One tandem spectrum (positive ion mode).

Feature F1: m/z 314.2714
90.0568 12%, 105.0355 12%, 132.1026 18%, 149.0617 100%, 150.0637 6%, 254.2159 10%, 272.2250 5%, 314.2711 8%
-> Ion formula probably C18H36NO3+. Much of the strong signal is not assigned to this ion. Eluted at 7.0 min.

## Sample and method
Source: Homo sapiens
Mass spectrometer: maXis
Preparation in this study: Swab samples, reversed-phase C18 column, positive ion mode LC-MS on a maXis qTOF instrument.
This injection: method: C18 column, positive mode, maXis; material: swab, nose
Dataset: Surferbiome Morocco
Keywords: surferbiome, americangut
Repository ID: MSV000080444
